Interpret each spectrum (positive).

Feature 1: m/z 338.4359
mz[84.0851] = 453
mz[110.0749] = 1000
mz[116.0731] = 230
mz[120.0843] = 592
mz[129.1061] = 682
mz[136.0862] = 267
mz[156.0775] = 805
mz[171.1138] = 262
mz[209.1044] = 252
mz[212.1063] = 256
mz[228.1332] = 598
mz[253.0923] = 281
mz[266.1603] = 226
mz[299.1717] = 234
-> No formula scored well. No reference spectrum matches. Retention time: 177 s.

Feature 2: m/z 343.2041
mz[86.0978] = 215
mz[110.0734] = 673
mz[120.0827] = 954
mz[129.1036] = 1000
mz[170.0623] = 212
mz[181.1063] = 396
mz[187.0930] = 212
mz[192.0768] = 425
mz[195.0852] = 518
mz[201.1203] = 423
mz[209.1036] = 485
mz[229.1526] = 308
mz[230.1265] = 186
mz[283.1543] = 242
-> No formula scored well. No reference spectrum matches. Retention time: 180 s.

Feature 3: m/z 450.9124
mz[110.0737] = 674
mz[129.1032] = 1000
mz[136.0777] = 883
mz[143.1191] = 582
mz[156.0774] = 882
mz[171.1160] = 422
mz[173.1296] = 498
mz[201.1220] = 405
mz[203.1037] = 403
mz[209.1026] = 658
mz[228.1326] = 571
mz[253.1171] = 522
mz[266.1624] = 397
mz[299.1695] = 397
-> Small ions: 143.1191 C7H15N2O+, 129.1032 C6H13N2O+. No formula scored well. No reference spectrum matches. Retention time: 178 s.

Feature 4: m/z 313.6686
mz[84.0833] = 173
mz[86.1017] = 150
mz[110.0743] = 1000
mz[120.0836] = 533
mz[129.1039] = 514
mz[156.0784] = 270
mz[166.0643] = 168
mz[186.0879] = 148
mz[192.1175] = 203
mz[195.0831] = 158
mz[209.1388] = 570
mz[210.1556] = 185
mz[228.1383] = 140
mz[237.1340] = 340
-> No formula scored well. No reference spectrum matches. Retention time: 174 s.

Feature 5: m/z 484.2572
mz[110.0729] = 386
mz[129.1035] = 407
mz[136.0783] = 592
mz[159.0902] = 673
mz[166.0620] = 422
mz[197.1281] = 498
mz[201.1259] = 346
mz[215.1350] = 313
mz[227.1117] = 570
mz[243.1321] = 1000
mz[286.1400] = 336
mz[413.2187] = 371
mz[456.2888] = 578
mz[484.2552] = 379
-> Small ions: 129.1035 C6H13N2O+. No formula scored well. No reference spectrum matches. Retention time: 176 s.

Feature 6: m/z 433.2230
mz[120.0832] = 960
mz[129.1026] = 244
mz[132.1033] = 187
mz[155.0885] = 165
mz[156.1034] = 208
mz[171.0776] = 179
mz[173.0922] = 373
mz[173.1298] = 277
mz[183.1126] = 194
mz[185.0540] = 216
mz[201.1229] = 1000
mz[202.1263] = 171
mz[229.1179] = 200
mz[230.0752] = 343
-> Small ions: 173.0922 C7H13N2O3+. No formula scored well. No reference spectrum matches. Retention time: 181 s.

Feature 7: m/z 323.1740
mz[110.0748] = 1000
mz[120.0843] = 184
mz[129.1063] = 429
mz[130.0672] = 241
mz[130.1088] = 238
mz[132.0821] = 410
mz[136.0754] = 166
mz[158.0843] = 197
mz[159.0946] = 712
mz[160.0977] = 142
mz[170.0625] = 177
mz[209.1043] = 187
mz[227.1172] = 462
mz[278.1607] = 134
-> Likely formula C20H22N2O2 ([M+H]+, ion C20H23N2O2+). Some main peaks are unassigned, so the spectrum may be mixed. Retention time: 175 s.

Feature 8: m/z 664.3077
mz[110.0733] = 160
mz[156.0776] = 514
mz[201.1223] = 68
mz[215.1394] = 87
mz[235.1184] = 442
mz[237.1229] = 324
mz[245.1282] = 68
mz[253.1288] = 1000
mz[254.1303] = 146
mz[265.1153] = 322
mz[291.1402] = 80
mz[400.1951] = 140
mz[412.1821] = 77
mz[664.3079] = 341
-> No formula scored well. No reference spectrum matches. Retention time: 181 s.

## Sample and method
Organism: Homo sapiens
Mass spectrometer: maXis
Study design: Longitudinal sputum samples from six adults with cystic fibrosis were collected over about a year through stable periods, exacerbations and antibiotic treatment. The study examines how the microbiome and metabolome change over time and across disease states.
Sample: method: Bruker maXis Impact II, C18 reversed-phase LC-MS/MS; extract: ethyl acetate and methanol; clinical group: cystic fibrosis; material: sputum
Study: Longitudinal CF Sputum Samples
